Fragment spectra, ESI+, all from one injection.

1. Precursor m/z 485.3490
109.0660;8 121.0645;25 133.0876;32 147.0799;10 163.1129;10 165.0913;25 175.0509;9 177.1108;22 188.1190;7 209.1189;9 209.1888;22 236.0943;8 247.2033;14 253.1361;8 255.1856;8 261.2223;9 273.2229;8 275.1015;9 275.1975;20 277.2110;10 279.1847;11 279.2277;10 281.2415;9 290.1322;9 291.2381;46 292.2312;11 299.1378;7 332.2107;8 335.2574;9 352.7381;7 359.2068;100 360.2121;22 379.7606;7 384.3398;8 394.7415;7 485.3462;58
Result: Fragments with one fitting formula: 163.1129 C11H15O+, 109.0660 C7H9O+. No formula scored well. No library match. Observed at 8.1 min.

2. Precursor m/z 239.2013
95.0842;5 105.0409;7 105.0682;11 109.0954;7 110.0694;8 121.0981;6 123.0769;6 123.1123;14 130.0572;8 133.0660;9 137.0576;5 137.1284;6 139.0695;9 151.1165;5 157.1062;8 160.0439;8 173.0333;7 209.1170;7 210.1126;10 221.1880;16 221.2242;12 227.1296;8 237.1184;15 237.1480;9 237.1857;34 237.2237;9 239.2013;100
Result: Ion formula probably C15H27O2+. Observed at 8.2 min.

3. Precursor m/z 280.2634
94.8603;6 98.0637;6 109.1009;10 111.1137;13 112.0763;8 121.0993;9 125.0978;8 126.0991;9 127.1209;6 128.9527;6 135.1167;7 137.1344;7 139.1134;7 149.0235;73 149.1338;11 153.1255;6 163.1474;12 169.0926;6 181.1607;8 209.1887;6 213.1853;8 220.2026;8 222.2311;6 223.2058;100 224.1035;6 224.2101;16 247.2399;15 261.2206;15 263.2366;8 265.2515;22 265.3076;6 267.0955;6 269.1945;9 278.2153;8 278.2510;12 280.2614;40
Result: Ion formula probably C18H34NO+. Observed at 8.3 min.

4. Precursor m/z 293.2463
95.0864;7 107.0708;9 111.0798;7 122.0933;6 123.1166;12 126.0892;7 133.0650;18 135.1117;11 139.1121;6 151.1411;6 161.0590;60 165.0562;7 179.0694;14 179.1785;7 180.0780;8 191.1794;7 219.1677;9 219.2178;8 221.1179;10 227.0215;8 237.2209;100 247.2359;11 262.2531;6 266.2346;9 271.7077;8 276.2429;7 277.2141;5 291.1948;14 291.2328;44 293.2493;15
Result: Fragments with one fitting formula: 107.0708 C4H11O3+, 95.0864 C7H11+. No formula scored well. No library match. Observed at 9.0 min.

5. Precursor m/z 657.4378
149.0594;17[C9H9O2+] 159.0791;6 161.0827;13 163.1105;35 198.0504;7 205.1194;11 217.1264;7 219.1014;7[C13H15O3+] 219.1740;43[C15H23O+] 249.1286;7[C18H17O+] 251.2379;14[C17H31O+] 253.1343;8 259.1672;30 260.1754;9 267.1231;100[C14H19O5+] 268.1252;16 293.0768;8 323.1852;86[C18H27O5+] 324.1900;36 365.1998;9 379.2509;9[C22H35O5+] 415.1744;21[C23H27O7+] 421.2570;6[C24H37O6+] 433.1842;34[C23H29O8+] 471.2355;22[C27H35O7+] 472.2375;8 489.2491;66[C27H37O8+] 490.2506;39 518.3627;7 527.2983;50[C31H43O7+] 528.3053;16 545.3107;59[C31H45O8+] 546.3193;42 547.3059;6 583.3637;12[C35H51O7+ (C4H10O lost)] 601.3682;11
Result: Tentatively CC(C)(C)c1cc(CCC(=O)OCC(CO)(CO)COC(=O)CCc2cc(C(C)(C)C)c(O)c(C(C)(C)C)c2)cc(C(C)(C)C)c1O (C39H60O8, [M+H]+). Class: Benzene and substituted derivatives. Observed at 9.2 min.
Possible structures for C39H60O8 [M+H]+ (probability): CC(C)(C)c1cc(CCC(=O)OCC(CO)(CO)COC(=O)CCc2cc(C(C)(C)C)c(O)c(C(C)(C)C)c2)cc(C(C)(C)C)c1O 58%; CC(C)(C)c1cc(CCC(=O)OCC(C)(COC(=O)CCc2cc(C(C)(C)C)c(O)c(C(C)(C)C)c2)C(O)O)cc(C(C)(C)C)c1O 4%; other 38%

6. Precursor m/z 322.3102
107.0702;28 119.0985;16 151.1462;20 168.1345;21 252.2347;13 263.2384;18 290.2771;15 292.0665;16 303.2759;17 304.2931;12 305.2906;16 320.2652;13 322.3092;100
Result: Ion formula probably C21H40NO+. This scan alone may not settle the call. Observed at 9.3 min.

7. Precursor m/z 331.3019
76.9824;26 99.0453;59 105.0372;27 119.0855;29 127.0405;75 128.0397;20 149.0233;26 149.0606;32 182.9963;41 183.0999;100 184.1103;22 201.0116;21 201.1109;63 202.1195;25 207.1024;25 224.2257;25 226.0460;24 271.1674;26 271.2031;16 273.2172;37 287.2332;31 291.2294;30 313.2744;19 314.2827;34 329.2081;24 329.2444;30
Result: Fragments with one fitting formula: 119.0855 C9H11+, 99.0453 C5H7O2+. No formula scored well. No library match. Observed at 9.4 min.

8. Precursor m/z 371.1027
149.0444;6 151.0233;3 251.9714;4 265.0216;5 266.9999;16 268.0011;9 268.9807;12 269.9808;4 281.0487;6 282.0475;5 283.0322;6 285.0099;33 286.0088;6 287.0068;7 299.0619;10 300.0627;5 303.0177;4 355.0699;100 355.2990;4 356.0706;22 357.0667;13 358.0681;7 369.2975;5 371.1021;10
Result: Reads as siloxane background ion. Observed at 9.6 min.

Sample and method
Organism: Tunicata
Instrument: Bruker Maxis qTOF
Preparation in this study: Tunicate extracts analysed on a Bruker Maxis qTOF mass spectrometer.
Run details: material: tunicate extract; method: Bruker Maxis qTOF; setting: South Africa marine collection
Title: South African Tunicate Collection
